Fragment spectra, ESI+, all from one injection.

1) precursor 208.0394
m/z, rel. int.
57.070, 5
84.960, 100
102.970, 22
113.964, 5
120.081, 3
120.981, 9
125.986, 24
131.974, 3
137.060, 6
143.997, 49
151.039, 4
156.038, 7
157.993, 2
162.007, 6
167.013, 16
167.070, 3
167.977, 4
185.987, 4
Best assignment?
Probably not a sample metabolite as such: calcium adduct ion, CaC7H10N3O2+. Observed at 12.4 min.

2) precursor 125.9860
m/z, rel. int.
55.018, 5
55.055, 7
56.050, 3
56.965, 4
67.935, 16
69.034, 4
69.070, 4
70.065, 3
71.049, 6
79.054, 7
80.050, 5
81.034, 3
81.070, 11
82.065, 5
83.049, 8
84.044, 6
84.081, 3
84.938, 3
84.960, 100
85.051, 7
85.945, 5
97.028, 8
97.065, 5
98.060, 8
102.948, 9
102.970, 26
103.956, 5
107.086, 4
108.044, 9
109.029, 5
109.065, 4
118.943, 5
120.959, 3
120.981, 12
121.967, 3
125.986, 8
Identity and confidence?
Probably not a sample metabolite as such: calcium adduct ion, CaC3H4NO2+. Observed at 12.4 min.

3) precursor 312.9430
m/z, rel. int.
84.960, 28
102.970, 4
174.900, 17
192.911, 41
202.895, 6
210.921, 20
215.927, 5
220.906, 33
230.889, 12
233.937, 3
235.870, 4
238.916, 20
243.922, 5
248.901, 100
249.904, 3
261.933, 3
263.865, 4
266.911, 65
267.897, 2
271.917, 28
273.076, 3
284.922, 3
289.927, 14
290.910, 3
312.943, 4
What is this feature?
Likely inorganic or metal-containing ion. Observed at 12.4 min.

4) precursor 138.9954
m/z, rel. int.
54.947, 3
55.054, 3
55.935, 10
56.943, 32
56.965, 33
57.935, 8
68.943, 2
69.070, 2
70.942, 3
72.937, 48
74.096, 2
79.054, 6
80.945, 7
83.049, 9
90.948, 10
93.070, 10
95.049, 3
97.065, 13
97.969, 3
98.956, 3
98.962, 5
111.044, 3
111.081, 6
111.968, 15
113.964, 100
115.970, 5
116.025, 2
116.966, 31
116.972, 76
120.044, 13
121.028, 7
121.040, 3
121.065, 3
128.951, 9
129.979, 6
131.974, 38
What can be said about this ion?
Likely inorganic or metal-containing ion. Observed at 12.4 min.

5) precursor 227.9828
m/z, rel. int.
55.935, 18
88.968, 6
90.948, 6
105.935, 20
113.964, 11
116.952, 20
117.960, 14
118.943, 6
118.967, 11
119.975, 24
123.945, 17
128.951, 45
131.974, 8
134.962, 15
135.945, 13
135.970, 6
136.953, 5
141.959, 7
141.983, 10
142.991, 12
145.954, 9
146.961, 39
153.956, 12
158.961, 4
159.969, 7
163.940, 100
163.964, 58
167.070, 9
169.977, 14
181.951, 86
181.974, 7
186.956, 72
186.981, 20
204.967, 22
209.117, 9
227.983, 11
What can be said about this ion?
Likely inorganic or metal-containing ion. Observed at 12.4 min.

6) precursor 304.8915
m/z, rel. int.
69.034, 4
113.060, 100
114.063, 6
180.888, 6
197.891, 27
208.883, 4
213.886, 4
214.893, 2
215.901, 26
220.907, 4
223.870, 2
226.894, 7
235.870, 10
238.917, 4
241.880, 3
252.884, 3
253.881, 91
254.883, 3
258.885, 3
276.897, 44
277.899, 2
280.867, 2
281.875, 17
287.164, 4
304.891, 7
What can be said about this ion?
Likely inorganic or metal-containing ion. Observed at 12.4 min.

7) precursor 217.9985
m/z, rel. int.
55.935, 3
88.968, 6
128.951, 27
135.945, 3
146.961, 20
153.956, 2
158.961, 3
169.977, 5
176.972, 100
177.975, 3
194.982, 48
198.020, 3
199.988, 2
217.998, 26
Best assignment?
Likely inorganic or metal-containing ion. Observed at 12.4 min.

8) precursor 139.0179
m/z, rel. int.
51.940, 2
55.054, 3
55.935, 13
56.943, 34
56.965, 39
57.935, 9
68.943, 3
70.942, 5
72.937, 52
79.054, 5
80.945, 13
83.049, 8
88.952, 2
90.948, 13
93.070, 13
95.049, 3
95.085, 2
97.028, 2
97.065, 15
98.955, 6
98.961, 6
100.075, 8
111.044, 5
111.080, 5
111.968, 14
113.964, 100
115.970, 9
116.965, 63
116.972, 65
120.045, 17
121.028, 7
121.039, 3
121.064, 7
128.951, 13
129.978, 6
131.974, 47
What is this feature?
Likely inorganic or metal-containing ion. Observed at 12.4 min.

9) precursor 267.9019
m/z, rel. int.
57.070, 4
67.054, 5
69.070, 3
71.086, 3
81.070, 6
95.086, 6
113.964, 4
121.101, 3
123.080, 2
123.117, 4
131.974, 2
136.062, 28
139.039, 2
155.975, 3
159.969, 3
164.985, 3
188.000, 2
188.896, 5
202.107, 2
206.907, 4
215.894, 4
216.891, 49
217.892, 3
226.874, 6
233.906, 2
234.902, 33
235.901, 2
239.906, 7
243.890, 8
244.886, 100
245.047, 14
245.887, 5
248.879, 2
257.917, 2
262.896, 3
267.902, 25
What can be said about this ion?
Likely inorganic or metal-containing ion. Observed at 12.4 min.

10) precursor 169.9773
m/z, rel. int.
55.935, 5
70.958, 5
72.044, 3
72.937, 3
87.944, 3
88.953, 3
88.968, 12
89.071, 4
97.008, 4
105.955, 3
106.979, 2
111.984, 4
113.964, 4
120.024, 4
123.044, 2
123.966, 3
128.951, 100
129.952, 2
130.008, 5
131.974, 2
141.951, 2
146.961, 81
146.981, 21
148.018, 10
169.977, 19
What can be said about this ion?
Likely inorganic or metal-containing ion. Observed at 12.4 min.

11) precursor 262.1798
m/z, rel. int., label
67.054, 4, C5H7+ (C11H17NO2 lost)
81.070, 7, C6H9+ (C10H15NO2 lost)
95.086, 6, C7H11+ (C9H13NO2 lost)
107.086, 2, C8H11+ (C8H13NO2 lost)
109.101, 5, C8H13+ (C8H11NO2 lost)
119.086, 3, C9H11+ (C7H13NO2 lost)
121.101, 3, C9H13+ (C7H11NO2 lost)
123.116, 2, C9H15+ (C7H9NO2 lost)
124.039, 10, C6H6NO2+ (C10H18 lost)
133.101, 3, C10H13+ (C6H11NO2 lost)
138.055, 4, C7H8NO2+ (C9H16 lost)
147.117, 3, C11H15+ (C5H9NO2 lost)
151.076, 2, C9H11O2+ (C7H13N lost)
155.975, 3, 
161.132, 3, C12H17+ (C4H7NO2 lost)
166.086, 3, C9H12NO2+ (C7H12 lost)
177.091, 3, C11H13O2+ (C5H11N lost)
178.095, 4, 
189.092, 3, C12H13O2+ (C4H11N lost)
192.102, 3, C11H14NO2+ (C5H10 lost)
198.008, 6, 
198.928, 4, 
198.969, 3, 
205.086, 2, 
206.089, 3, 
216.018, 15, 
217.086, 5, 
218.089, 6, 
219.065, 3, 
221.081, 3, 
221.985, 4, 
239.034, 3, 
244.068, 3, 
245.080, 5, 
245.226, 5, 
262.180, 100, C16H24NO2+ precursor
What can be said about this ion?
Ion C16H24NO2+, likely [M+H]+ of C16H23NO2; structure open. This scan alone may not settle the call. Observed at 12.4 min.
Ranked candidates for C16H23NO2 [M+H]+: deoxy-PF1140, CC1CC(C)C2c3c(ccnc3O)OC(C)C2(C)C1, p=0.07; C=CC1(C)CC(C)CC(C)C1c1c(O)cc[nH]c1=O, p=0.06; CCC1CC(CC)C2C3CC(c4c(O)[nH]c(O)c43)C12, p=0.03; other, p=0.84

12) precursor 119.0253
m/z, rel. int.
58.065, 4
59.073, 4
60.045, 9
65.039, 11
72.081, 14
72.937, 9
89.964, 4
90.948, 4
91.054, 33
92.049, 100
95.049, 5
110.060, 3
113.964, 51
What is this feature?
No annotation. Observed at 12.4 min.

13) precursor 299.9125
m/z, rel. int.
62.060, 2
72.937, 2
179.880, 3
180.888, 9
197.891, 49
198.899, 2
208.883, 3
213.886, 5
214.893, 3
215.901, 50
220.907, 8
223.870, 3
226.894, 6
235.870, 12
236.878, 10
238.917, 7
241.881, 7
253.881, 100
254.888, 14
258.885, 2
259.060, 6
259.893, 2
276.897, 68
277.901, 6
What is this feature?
Likely inorganic or metal-containing ion. Observed at 12.4 min.

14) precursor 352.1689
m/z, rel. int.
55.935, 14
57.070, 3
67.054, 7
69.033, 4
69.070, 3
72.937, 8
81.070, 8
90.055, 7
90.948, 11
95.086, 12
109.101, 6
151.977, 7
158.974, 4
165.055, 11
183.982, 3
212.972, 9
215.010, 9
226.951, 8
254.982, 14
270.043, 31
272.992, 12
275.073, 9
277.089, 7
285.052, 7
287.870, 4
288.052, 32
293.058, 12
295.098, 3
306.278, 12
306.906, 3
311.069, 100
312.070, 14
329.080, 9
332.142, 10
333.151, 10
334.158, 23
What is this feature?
Probably not a sample metabolite as such: iron adduct ion, FeC18H32O3+. Observed at 12.4 min.

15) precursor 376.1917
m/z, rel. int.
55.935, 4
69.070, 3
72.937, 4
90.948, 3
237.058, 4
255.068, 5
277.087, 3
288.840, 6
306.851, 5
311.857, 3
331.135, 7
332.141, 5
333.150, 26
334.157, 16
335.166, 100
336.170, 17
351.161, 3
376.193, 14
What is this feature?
Tentative formulas, best first: C21H27FNO4+ 0.12. Observed at 12.5 min.

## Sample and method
Sample origin: Alternaria
Acquired on: Q Exactive
Run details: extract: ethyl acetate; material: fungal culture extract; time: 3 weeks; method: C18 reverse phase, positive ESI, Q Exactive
Project: Chemical and Genetic Fungal Diversity
Tags: LCMS, ALTERNARIA
Repository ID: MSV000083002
